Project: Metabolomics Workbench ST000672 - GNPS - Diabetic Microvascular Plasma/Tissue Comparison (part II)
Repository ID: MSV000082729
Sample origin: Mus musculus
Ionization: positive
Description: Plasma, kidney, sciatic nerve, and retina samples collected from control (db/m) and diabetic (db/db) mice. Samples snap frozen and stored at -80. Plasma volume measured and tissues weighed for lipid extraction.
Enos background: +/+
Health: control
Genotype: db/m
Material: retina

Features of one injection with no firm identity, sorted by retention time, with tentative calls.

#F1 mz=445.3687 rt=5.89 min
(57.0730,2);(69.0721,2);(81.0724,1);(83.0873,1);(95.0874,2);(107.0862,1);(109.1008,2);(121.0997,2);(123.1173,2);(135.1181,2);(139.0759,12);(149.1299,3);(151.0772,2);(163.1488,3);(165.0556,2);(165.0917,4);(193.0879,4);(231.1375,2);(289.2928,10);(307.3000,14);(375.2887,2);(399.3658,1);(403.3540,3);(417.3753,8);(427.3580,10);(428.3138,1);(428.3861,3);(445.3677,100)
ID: Ion formula probably C29H49O3+. A better scan would help confirm this.
Fragment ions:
107.0862: C8H11+
109.1008: C8H13+
123.1173: C9H15+
139.0759: C8H11O2+
163.1488: C12H19+
165.0556: C9H9O3+
165.0917: C10H13O2+
231.1375: C15H19O2+
307.3000: C21H39O+
375.2887: C24H39O3+ (C5H10 lost)
427.3580: C29H47O2+ (H2O lost)
445.3677: precursor

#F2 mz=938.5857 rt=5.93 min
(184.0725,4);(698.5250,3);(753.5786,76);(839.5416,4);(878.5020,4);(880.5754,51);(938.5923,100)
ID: Ion formula C54H85NO10P+; adduct and structure open.

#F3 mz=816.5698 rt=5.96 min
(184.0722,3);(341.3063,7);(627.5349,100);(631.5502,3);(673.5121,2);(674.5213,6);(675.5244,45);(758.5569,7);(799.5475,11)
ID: Ion formula probably C44H83NO10P+. Class: Glycerophospholipids.
Fragment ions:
341.3063: C21H41O3+
627.5349: C41H71O4+
799.5475: C44H80O10P+ (NH3 lost)

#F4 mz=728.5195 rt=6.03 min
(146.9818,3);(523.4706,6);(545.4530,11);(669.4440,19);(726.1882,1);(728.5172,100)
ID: Likely formula C38H76NO8P ([M+Na]+, ion C38H76NNaO8P+). Class: Glycerophospholipids.
Fragment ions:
146.9818: C2H5NaO4P+
545.4530: C33H62NaO4+
669.4440: C35H67NaO8P+ (C3H9N lost)
728.5172: precursor

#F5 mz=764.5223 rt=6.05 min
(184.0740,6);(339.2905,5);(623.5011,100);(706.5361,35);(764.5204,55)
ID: Ion formula C43H75NO8P+; adduct and structure open.

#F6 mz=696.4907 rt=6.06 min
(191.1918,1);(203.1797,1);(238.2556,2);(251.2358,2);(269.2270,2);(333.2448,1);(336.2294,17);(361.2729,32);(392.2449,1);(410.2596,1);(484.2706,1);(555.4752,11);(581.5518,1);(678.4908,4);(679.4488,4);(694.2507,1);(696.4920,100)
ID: A weak lead: PE O-34:5, C39H70NO7P, [M+H]+.
Fragment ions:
203.1797: C15H23+
251.2358: C17H31O+
269.2270: C20H29+
336.2294: C16H35NO4P+
361.2729: C23H37O3+
555.4752: C37H63O3+
696.4920: precursor

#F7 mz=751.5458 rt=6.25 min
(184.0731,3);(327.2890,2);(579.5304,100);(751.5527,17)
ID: Ion formula C40H80O10P+; adduct and structure open. A better scan would help confirm this.

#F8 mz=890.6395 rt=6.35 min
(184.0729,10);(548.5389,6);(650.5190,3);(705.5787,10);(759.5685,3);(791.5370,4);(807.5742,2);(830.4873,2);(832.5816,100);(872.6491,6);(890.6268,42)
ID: Ion formula probably C48H92NO11S+. A better scan would help confirm this. Much of the strong signal is not assigned to this ion.

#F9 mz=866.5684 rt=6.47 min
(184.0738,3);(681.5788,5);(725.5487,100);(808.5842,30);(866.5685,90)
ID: Ion formula C51H81NO8P+; adduct and structure open.

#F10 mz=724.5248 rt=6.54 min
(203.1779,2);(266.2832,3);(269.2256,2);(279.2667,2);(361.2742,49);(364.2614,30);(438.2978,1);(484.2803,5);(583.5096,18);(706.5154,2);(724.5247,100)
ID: A weak lead: PE O-36:5, C41H74NO7P, [M+H]+.
Fragment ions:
266.2832: C18H36N+
279.2667: C19H35O+
361.2742: C23H37O3+
484.2803: C25H43NO6P+
583.5096: C39H67O3+
706.5154: C41H73NO6P+ (H2O lost)
724.5247: precursor

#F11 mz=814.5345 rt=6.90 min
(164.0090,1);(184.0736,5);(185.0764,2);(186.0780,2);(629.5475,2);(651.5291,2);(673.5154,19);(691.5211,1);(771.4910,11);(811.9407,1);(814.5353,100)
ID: Ion formula probably C45H78NNaO8P+.

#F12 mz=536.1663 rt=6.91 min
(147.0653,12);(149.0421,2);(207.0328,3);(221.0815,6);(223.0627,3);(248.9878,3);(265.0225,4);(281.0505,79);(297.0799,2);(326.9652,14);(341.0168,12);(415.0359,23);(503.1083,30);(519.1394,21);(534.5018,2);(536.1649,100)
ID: Reads as siloxane background ion.

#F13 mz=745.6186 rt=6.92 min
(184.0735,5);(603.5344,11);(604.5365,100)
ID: Ion formula C42H86N2O6P+; adduct and structure open.

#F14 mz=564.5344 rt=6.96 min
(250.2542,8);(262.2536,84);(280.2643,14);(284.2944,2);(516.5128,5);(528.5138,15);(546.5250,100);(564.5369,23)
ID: A weak lead: Cer 36:2;O2, C36H69NO3, [M+H]+.
Fragment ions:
250.2542: C17H32N+
262.2536: C18H32N+
280.2643: C18H34NO+
516.5128: C35H66NO+ (CH4O2 lost)
528.5138: C36H66NO+ (2 H2O lost)
546.5250: C36H68NO2+ (H2O lost)
564.5369: precursor

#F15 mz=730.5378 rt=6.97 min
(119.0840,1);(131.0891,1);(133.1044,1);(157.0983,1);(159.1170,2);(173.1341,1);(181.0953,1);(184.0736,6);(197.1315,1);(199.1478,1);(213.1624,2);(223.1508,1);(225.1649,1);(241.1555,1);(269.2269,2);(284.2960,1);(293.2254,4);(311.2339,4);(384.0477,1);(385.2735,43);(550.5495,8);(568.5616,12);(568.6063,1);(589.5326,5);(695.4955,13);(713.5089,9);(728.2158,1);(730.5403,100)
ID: Ion formula probably C47H72NO5+.
Fragment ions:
159.1170: C12H15+
184.0736: C9H12O4+•
269.2269: C20H29+
293.2254: C22H29+
385.2735: C25H37O3+
589.5326: C42H69O+
730.5403: precursor

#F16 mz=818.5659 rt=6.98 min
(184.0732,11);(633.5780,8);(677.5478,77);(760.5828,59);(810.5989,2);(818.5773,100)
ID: Ion formula probably C47H81NO8P+.

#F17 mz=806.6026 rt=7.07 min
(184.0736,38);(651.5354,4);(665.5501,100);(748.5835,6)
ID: Ion formula probably C47H85NO7P+.
Fragment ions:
184.0736: C5H15NO4P+

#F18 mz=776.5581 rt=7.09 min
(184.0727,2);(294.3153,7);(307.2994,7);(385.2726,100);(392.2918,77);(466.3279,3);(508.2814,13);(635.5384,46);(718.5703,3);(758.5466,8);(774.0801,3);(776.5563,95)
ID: A weak lead: PE O-40:7, C45H78NO7P, [M+H]+.
Fragment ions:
294.3153: C20H40N+
307.2994: C21H39O+
392.2918: C20H43NO4P+
508.2814: C27H43NO6P+
758.5466: C45H77NO6P+ (H2O lost)
776.5563: precursor

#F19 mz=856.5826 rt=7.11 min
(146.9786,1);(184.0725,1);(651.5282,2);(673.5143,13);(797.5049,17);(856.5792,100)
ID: Likely formula C48H84NO8P ([M+Na]+, ion C48H84NNaO8P+). Class: Glycerophospholipids.
Fragment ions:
797.5049: C45H75NaO8P+ (C3H9N lost)
856.5792: precursor
